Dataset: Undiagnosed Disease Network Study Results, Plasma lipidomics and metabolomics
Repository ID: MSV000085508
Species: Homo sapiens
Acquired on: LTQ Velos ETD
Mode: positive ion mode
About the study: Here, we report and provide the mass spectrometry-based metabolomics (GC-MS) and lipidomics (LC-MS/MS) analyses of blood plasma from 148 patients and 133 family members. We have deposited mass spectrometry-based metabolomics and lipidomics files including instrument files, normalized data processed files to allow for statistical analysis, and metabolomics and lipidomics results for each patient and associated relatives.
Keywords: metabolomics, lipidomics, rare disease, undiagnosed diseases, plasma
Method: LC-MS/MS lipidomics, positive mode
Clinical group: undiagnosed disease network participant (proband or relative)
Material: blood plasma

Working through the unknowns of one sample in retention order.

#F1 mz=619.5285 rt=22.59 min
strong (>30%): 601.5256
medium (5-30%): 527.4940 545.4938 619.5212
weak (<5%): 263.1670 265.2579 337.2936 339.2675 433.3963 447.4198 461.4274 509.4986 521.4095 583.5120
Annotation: Ion formula probably C39H71O5+.

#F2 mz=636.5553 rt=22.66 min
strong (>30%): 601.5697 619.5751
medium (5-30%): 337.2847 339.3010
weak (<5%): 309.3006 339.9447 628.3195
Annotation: Ion formula probably C39H74NO5+. A better scan would help confirm this. Some main peaks are unassigned, so the spectrum may be mixed.

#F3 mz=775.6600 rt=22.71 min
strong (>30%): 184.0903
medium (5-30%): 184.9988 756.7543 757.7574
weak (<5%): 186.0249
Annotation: Ion formula probably C44H90N2O6P+. What was isolated is the M+2 isotope of that ion.

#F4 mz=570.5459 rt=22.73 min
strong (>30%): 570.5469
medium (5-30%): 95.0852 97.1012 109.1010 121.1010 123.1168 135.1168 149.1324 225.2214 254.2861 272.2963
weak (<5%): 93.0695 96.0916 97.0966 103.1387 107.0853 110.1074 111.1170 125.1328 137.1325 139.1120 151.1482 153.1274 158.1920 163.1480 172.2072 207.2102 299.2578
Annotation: Small ions: 163.1480 C12H19+, 153.1274 C10H17O+, 151.1482 C11H19+, 149.1324 C11H17+, 139.1120 C9H15O+, 137.1325 C10H17+, 135.1168 C10H15+, 125.1328 C9H17+, 123.1168 C9H15+, 121.1010 C9H13+, 111.1170 C8H15+, 109.1010 C8H13+, 107.0853 C8H11+, 97.1012 C7H13+, 95.0852 C7H11+, 93.0695 C7H9+. No formula scored well. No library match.

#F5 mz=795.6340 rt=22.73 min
strong (>30%): 612.5688 736.5613 [C41H80NNaO6P+ (C3H9N lost)]
medium (5-30%): 146.9818 [C2H5NaO4P+] 613.5734 737.5652
weak (<5%): 572.5765 590.5878 795.6351 [C44H89N2NaO6P+ precursor]
Annotation: Ion C44H89N2NaO6P+, likely [M+Na]+ of C44H89N2O6P; structure open. Likely class: Sphingolipids. Estimated probability 0.78.

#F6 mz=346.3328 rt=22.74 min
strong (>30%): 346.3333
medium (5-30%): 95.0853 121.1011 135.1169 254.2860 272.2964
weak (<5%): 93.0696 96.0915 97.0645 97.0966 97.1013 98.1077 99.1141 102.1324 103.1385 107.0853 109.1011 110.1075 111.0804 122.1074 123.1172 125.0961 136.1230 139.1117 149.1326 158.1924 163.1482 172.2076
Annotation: Small ions: 139.1117 C9H15O+, 135.1169 C10H15+, 125.0961 C8H13O+, 123.1172 C9H15+, 121.1011 C9H13+, 111.0804 C7H11O+, 109.1011 C8H13+, 107.0853 C8H11+, 97.1013 C7H13+, 95.0853 C7H11+, 93.0696 C7H9+. Ranked ion formulas (unconfirmed): C20H44NO3+ (70% of fragment height). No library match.

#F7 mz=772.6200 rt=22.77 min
strong (>30%): 184.0278 [C8H9O3P+•]
medium (5-30%): 504.4658 631.6437 712.6630
weak (<5%): 508.5315 711.6814 713.6362
Annotation: Ion formula C44H87NO7P+; adduct and structure open. Likely class: Glycerophospholipids. A better scan would help confirm this. Estimated probability 0.92.

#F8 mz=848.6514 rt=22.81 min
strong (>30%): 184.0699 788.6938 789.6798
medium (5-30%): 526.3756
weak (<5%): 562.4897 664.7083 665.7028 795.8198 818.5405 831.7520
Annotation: Ion formula probably C50H91NO7P+. A better scan would help confirm this.

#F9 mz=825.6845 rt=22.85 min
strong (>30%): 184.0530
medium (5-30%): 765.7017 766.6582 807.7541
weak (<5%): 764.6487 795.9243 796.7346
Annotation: Probably SM 43:3;O2, C48H93N2O6P, as [M+H]+. A better scan would help confirm this. Estimated probability 0.81.

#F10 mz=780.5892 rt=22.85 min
strong (>30%): 389.3739 392.3322 [C28H42N+]
medium (5-30%): 762.7009
weak (<5%): 294.3332 512.3587 639.6501 721.6338
Annotation: Ion formula probably C45H83NO7P+. Estimated probability 0.72.

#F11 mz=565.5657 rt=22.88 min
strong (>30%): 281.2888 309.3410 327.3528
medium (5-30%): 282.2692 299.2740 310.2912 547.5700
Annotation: Ion formula C36H73N2O2+; adduct and structure open. A better scan would help confirm this. Some main peaks are unassigned, so the spectrum may be mixed.

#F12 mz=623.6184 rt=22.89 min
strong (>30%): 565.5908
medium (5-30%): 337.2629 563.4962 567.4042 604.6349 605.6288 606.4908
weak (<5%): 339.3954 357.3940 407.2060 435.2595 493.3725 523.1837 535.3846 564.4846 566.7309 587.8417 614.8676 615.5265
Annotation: Reads as inorganic or metal-containing ion. A better scan would help confirm this. Estimated probability 0.78.

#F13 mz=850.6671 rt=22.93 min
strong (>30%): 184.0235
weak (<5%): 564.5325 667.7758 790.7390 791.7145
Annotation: Ion formula probably C50H93NO7P+.

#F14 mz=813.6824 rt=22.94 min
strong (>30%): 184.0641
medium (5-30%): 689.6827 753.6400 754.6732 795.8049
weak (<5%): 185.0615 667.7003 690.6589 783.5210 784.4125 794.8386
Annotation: Ion formula probably C47H94N2O6P+. A better scan would help confirm this. Estimated probability 0.79.

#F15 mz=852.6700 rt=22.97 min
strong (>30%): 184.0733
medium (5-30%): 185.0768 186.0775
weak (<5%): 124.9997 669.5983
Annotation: Tentatively the lipid PC O-42:5 (C50H92NO7P, [M+H]+). What was isolated is the M+2 isotope of that ion. Estimated probability 0.70.

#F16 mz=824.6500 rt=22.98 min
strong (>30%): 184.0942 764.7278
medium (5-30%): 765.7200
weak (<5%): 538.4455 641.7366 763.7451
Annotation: Ion formula probably C48H91NO7P+. A better scan would help confirm this.

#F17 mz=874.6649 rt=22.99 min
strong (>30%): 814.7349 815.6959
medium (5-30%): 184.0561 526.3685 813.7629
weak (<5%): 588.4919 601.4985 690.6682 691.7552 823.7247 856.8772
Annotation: Ion formula probably C52H93NO7P+. A better scan would help confirm this.

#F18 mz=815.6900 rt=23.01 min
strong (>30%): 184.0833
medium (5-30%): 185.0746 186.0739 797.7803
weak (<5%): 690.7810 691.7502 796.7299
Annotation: Tentatively the lipid SM 42:2;O2 (C47H93N2O6P, [M+H]+). What was isolated is the M+2 isotope of that ion. Estimated probability 0.62.

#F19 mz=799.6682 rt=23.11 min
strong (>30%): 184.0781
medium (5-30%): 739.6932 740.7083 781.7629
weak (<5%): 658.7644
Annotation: Ion formula C46H92N2O6P+; adduct and structure open. Some main peaks are unassigned, so the spectrum may be mixed.
